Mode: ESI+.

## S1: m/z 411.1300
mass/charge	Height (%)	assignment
411.1277	55.1	C19H23O10+ (precursor)
393.1206	65.1
375.1494	63.5
375.1013	59.3
347.1498	57.9
347.1133	100.0	C18H19O7+
329.1385	93.0
329.1019	55.4	C18H17O6+
311.1272	55.2
301.1068	66.3	C17H17O5+
-> Ion C19H23O10+, likely [M+H]+ of C19H22O10; structure open. Eluted at 3.9 min.

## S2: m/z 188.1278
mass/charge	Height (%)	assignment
170.1177	100.0	C9H16NO2+
153.0911	18.3	C9H13O2+
152.1071	8.3	C9H14NO+
142.1228	18.7	C8H16NO+
135.0805	25.8	C9H11O+
125.0962	35.2	C8H13O+
124.1122	14.4	C8H14N+
107.0855	31.8	C8H11+
97.1012	25.2	C7H13+
83.0857	10.3	C6H11+
-> [M+H]+ of C9H17NO3; best candidate, uncertain: 9-amino-9-oxononanoic acid, NC(=O)CCCCCCCC(=O)O. Eluted at 4.0 min.
Candidates for C9H17NO3 [M+H]+, with the chance of each: 0.53 9-amino-9-oxononanoic acid, NC(=O)CCCCCCCC(=O)O | 0.07 8-amino-7-oxononanoic acid, CC(N)C(=O)CCCCCC(=O)O | 0.05 8-amino-2-methyl-8-oxooctanoic acid, CC(CCCCCC(N)=O)C(=O)O | 0.35 none of these

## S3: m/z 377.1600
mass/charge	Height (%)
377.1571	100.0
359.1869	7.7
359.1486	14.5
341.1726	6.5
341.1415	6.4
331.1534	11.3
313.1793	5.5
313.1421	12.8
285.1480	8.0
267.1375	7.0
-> Losses from the precursor: H2O to 359.1486. Eluted at 6.0 min.

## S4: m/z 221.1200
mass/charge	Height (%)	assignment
221.1172	20.3	C13H17O3+ (precursor)
203.1067	51.1	C13H15O2+
165.0548	55.1	C9H9O3+
163.0755	14.2	C10H11O2+
161.0962	100.0	C11H13O+
137.0961	25.4	C9H13O+
137.0597	3.7
133.1012	3.6
85.0285	37.8	C4H5O2+
83.0493	13.0	C5H7O+
-> Ion C13H17O3+, likely [M+H]+ of C13H16O3; structure open. Eluted at 6.6 min.

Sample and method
Source given for the study: environmental samples
Mass spectrometer: Q Exactive
Run details: latitude and longitude as deposited: 34.85 N, 121.57 W; method: C18 reverse phase, positive ESI, Q Exactive; material: seawater dissolved organic matter; extract: PPL solid-phase extraction, methanol elution
Data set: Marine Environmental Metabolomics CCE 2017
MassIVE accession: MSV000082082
